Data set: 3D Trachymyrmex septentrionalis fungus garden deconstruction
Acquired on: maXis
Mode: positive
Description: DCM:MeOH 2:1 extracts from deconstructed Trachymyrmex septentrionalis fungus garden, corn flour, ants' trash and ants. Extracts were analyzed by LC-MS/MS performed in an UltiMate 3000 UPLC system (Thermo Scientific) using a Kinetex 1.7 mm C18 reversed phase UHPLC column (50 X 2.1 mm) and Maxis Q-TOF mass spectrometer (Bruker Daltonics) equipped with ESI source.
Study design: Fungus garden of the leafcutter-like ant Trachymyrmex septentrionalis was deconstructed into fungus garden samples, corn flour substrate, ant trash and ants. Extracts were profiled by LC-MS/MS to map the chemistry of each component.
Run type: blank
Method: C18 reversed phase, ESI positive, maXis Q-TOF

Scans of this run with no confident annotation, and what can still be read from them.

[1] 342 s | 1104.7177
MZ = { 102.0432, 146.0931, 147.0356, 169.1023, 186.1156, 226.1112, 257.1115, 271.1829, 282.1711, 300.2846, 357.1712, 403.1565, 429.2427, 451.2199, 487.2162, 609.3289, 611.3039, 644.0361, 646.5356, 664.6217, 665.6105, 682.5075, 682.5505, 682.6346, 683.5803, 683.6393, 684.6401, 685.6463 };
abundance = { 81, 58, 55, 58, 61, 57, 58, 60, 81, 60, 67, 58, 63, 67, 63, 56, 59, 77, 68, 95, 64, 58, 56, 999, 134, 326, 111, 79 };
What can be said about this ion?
Likely formula C54H106NO19P ([M+H]+, ion C54H107NO19P+). (p = 0.75).
Ranked candidates for C54H106NO19P [M+H]+: MIPC-D (C24), CCCCCCCCCCCCCCCCCCCCCC(O)C(O)C(=O)NC(COP(=O)(O)OC1C(O)C(O)C(O)C(O)C1OC1OC(CO)C(O)C(O)C1O)C(O)C(O)CCCCCCCCCCCCCC: 37% | something else: 63%
Annotated peaks: 169.1023 C13H13+ | 282.1711 C15H24NO4+ | 357.1712 C21H25O5+ | 403.1565 C25H23O5+ | 609.3289 C25H54O14P+ | 611.3039 C24H52O15P+ | 665.6105 C42H81O5+ | 682.5075 C35H73NO9P+ | 682.5505 C36H76NO10+ | 682.6346 C42H84NO5+

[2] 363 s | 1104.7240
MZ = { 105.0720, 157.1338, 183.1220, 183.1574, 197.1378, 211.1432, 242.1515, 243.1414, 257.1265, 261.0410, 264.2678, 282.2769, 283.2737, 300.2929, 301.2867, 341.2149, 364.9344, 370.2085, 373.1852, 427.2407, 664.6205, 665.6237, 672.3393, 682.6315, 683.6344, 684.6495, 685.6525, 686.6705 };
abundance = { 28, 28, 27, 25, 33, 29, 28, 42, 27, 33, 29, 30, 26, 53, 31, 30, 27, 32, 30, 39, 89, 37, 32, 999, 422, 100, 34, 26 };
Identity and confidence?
Tentatively MIPC-D (C24), CCCCCCCCCCCCCCCCCCCCCC(O)C(O)C(=O)NC(COP(=O)(O)OC1C(O)C(O)C(O)C(O)C1OC1OC(CO)C(O)C(O)C1O)C(O)C(O)CCCCCCCCCCCCCC or a related isomer (C54H106NO19P, [M+H]+). (p = 0.51).
Ranked candidates for C54H106NO19P [M+H]+: MIPC-D (C24), CCCCCCCCCCCCCCCCCCCCCC(O)C(O)C(=O)NC(COP(=O)(O)OC1C(O)C(O)C(O)C(O)C1OC1OC(CO)C(O)C(O)C1O)C(O)C(O)CCCCCCCCCCCCCC: 16% | something else: 84%
Annotated peaks: 682.6315 C42H85NO3P+ | 684.6495 C42H86NO5+

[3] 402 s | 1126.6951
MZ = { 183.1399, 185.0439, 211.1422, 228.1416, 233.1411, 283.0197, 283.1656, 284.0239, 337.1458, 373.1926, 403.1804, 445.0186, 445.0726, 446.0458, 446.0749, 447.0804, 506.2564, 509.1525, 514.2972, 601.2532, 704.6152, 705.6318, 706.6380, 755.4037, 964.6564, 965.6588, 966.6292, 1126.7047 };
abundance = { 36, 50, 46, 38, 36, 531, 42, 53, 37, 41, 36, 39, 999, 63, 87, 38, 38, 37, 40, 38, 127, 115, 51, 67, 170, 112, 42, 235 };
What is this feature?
Ion formula probably C54H106NNaO19P+. (p = 0.81).
Ranked candidates for C54H106NO19P [M+Na]+: MIPC-D (C24), CCCCCCCCCCCCCCCCCCCCCC(O)C(O)C(=O)NC(COP(=O)(O)OC1C(O)C(O)C(O)C(O)C1OC1OC(CO)C(O)C(O)C1O)C(O)C(O)CCCCCCCCCCCCCC: 11% | something else: 89%
Annotated peaks: 283.0197 C6H13NaO9P+ | 1126.7047 C54H106NNaO19P+ precursor

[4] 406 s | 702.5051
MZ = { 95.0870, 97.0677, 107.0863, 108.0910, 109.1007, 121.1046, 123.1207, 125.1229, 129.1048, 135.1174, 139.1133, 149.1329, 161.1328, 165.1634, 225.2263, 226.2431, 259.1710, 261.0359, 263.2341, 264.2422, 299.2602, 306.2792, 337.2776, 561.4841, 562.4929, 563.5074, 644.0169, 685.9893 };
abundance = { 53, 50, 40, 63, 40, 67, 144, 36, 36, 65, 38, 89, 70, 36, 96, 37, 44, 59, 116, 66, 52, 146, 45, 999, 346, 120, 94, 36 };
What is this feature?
Likely formula C38H72NO8P ([M+H]+, ion C38H73NO8P+). Likely class: Glycerophospholipids. (p = 0.98).
Annotated peaks: 107.0863 C8H11+ | 109.1007 C8H13+ | 135.1174 C10H15+ | 149.1329 C11H17+ | 161.1328 C12H17+ | 259.1710 C17H23O2+ | 299.2602 C18H35O3+ | 306.2792 C20H36NO+ | 563.5074 C36H67O4+

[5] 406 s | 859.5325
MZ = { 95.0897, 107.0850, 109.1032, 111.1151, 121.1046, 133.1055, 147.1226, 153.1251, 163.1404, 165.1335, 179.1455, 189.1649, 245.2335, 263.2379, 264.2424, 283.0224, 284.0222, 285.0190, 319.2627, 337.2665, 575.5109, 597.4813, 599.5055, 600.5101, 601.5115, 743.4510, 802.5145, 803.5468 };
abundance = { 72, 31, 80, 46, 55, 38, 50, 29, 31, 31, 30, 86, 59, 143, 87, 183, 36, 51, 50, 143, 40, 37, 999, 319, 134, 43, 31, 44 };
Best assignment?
Likely formula C45H79O13P ([M+H]+, ion C45H80O13P+). (p = 0.75).
Annotated peaks: 189.1649 C14H21+ | 263.2379 C18H31O+ | 283.0224 C8H12O9P+ | 319.2627 C21H35O2+ | 599.5055 C39H67O4+ | 743.4510 C39H68O11P+ | 803.5468 C43H80O11P+ (C2O2 lost)

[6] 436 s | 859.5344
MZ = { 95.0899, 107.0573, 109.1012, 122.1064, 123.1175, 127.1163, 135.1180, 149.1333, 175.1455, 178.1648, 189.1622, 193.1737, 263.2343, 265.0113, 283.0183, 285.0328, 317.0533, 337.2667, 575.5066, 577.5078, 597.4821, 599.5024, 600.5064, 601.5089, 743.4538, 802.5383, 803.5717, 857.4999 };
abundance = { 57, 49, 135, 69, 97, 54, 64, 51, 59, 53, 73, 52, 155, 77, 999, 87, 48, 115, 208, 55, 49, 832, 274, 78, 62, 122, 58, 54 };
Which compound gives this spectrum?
Tentatively the lipid PI 36:4 (C45H79O13P, [M+H]+). (p = 0.58).
Annotated peaks: 109.1012 C8H13+ | 123.1175 C9H15+ | 135.1180 C10H15+ | 149.1333 C11H17+ | 265.0113 C8H10O8P+ | 283.0183 C15H8O4P+ | 575.5066 C37H67O4+ | 577.5078 C33H69O7+ | 599.5024 C39H67O4+ | 743.4538 C39H68O11P+ | 802.5383 C43H79O11P+•

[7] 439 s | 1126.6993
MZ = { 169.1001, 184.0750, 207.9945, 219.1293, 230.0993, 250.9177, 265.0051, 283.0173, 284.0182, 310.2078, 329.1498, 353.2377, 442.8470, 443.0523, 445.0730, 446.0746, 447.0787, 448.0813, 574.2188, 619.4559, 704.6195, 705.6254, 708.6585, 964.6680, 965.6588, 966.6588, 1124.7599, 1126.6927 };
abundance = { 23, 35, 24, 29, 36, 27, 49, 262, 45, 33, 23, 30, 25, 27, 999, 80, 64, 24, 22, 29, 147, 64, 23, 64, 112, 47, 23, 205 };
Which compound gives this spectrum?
Ion formula probably C54H106NNaO19P+. (p = 0.81).
Ranked candidates for C54H106NO19P [M+Na]+: MIPC-D (C24), CCCCCCCCCCCCCCCCCCCCCC(O)C(O)C(=O)NC(COP(=O)(O)OC1C(O)C(O)C(O)C(O)C1OC1OC(CO)C(O)C(O)C1O)C(O)C(O)CCCCCCCCCCCCCC: 11% | something else: 89%

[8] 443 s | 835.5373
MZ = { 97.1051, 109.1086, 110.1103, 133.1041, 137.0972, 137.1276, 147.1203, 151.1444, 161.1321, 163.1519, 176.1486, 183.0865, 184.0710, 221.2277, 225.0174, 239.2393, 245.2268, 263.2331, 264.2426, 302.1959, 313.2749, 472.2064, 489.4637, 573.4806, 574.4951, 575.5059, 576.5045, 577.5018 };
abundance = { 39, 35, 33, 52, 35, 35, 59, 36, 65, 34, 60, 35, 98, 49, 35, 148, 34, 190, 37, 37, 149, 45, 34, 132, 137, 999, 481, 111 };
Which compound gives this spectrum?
Likely formula C43H79O13P ([M+H]+, ion C43H80O13P+). Likely class: Glycerophospholipids. This scan alone may not settle the call. (p = 0.83).
Annotated peaks: 161.1321 C12H17+ | 221.2277 C16H29+ | 239.2393 C16H31O+ | 313.2749 C19H37O3+ | 574.4951 C37H66O4+• | 575.5059 C37H67O4+

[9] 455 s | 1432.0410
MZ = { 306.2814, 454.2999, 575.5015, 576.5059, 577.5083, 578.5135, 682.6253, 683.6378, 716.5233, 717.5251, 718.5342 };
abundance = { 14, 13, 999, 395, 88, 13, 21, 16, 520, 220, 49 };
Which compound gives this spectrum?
The ion is C78H149N2O16P2+. Another ion of the same compound would help confirm this. Some main peaks are unassigned, so the spectrum may be mixed.

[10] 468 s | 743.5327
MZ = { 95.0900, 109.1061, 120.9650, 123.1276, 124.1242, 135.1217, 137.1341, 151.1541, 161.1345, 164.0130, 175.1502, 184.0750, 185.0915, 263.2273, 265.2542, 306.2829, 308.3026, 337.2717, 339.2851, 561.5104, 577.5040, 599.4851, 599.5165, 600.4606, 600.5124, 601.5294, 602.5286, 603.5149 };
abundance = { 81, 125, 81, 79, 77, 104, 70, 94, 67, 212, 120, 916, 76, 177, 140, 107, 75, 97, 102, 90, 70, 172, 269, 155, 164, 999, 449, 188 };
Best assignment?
The ion is C40H76N2O8P+. Likely class: Glycerophospholipids. (p = 0.90).
Annotated peaks: 137.1341 C10H17+ | 184.0750 C5H15NO4P+ | 185.0915 C8H13N2O3+ | 265.2542 C18H33O+ | 337.2717 C16H37N2O5+ | 600.5124 C35H71NO4P+ | 602.5286 C35H73NO4P+

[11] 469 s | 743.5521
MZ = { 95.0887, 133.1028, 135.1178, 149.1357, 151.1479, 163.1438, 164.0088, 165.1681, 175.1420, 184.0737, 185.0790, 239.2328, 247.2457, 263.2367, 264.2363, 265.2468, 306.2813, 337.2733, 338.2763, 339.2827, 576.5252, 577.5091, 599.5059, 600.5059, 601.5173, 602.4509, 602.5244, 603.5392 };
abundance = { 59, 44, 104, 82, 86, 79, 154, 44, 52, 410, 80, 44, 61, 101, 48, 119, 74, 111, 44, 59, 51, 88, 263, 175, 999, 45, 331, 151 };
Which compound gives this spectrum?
Low-mass fragments fit 163.1438 C7H19N2O2+, 135.1178 C10H15+.

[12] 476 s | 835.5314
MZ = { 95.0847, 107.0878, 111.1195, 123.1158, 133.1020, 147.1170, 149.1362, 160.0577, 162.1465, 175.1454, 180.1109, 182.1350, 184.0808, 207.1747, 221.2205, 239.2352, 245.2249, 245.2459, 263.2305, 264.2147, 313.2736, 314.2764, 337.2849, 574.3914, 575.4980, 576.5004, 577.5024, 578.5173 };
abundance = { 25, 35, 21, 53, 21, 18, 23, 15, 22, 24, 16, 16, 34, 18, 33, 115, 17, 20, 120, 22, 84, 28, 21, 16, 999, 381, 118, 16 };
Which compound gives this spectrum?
Tentatively the lipid PI 34:2 (C43H79O13P, [M+H]+). (p = 0.59).
Annotated peaks: 313.2736 C19H37O3+

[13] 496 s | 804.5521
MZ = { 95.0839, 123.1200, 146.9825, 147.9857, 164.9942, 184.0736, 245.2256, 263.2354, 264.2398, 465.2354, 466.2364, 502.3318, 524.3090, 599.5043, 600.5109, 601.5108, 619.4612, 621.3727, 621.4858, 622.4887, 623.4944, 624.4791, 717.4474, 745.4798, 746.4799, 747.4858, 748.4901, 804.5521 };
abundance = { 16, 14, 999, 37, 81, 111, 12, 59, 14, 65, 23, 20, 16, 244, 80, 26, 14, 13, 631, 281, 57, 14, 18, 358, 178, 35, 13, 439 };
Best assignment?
Tentatively the lipid PC 36:4 (C44H80NO8P, [M+Na]+). (p = 0.60).
Annotated peaks: 146.9825 C2H5NaO4P+ | 263.2354 C16H32NaO+ | 745.4798 C41H71NaO8P+ (C3H9N lost) | 746.4799 C40H70NNaO8P+ (C4H10 lost) | 804.5521 C44H80NNaO8P+ precursor

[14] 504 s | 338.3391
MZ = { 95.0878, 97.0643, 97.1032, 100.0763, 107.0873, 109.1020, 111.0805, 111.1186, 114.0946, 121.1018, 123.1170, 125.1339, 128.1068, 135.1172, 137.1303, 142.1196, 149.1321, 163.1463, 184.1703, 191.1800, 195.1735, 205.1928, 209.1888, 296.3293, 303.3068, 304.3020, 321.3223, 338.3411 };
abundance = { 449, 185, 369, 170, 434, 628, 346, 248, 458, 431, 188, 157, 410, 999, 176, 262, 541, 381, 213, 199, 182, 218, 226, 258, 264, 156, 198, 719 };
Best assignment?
Likely formula C22H43NO ([M+H]+, ion C22H44NO+). This scan alone may not settle the call. (p = 0.80).
Annotated peaks: 97.0643 C6H9O+ | 100.0763 C5H10NO+ | 109.1020 C8H13+ | 111.0805 C7H11O+ | 121.1018 C9H13+ | 123.1170 C9H15+ | 125.1339 C9H17+ | 128.1068 C7H14NO+ | 135.1172 C10H15+ | 149.1321 C11H17+ | 184.1703 C11H22NO+ | 303.3068 C22H39+ (H2O + NH3 lost) | 304.3020 C21H38N+ (CH6O lost) | 338.3411 C22H44NO+ precursor

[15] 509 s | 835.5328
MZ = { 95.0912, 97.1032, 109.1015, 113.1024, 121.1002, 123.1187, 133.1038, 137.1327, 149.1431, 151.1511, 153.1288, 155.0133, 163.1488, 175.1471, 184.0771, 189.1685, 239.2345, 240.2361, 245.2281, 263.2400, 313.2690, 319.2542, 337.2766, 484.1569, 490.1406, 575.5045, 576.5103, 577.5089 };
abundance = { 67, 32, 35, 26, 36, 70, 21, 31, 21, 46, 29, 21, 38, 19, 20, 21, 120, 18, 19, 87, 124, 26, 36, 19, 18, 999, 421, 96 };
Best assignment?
Tentatively the lipid PI 34:2 (C43H79O13P, [M+H]+). (p = 0.61).
Annotated peaks: 575.5045 C37H67O4+

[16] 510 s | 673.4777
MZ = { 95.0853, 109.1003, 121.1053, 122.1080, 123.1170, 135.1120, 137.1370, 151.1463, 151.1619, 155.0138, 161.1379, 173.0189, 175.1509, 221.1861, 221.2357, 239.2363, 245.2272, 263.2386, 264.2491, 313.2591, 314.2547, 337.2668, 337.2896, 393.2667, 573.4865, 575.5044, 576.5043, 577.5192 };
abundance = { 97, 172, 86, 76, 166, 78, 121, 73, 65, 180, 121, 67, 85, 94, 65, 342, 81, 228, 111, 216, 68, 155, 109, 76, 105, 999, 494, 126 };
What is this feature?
Likely formula C37H69O8P ([M+H]+, ion C37H70O8P+). Likely class: Glycerophospholipids. (p = 0.86).
Annotated peaks: 95.0853 C7H11+ | 123.1170 C9H15+ | 239.2363 C16H31O+ | 245.2272 C18H29+ | 263.2386 C18H31O+ | 393.2667 C23H37O5+ | 573.4865 C37H65O4+ (H5O4P lost) | 575.5044 C37H67O4+ (H3PO4 lost) | 577.5192 C37H69O4+ (HO4P lost)

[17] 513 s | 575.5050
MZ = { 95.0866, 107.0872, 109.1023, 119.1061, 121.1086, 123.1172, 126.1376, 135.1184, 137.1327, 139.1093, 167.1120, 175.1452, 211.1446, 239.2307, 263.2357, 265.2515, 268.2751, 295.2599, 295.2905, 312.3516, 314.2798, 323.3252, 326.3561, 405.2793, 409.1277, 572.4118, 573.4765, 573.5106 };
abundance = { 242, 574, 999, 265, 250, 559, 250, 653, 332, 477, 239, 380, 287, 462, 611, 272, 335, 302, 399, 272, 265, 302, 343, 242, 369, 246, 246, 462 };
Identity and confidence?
Ion formula probably C37H67O4+. Some main peaks are unassigned, so the spectrum may be mixed.

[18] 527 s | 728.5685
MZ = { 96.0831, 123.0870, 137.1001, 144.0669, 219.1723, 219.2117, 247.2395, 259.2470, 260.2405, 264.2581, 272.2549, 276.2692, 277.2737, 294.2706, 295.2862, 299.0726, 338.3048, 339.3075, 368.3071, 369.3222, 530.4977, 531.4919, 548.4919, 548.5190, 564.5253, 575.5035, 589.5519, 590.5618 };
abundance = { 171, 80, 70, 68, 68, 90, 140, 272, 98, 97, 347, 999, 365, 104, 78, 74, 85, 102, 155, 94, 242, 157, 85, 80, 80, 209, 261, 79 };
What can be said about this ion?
Ion formula probably C41H78NO9+. Likely class: Sphingolipids. (p = 0.77).
Annotated peaks: 144.0669 C6H10NO3+ | 219.2117 C16H27+ | 276.2692 C19H34N+ | 338.3048 C21H40NO2+ | 339.3075 C25H39+ | 368.3071 C26H40O+• | 530.4977 C35H64NO2+ | 531.4919 C39H63+ | 548.4919 C31H66NO6+ | 548.5190 C39H66N+ | 575.5035 C37H67O4+

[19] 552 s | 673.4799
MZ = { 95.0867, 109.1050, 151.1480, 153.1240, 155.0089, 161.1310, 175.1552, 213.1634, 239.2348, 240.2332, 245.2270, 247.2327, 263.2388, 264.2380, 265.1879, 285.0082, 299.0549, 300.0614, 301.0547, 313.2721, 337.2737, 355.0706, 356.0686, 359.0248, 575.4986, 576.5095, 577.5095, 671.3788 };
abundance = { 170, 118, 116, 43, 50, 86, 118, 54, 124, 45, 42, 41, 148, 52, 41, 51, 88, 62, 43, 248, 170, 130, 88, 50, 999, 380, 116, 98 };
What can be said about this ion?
The ion is C37H70O8P+.
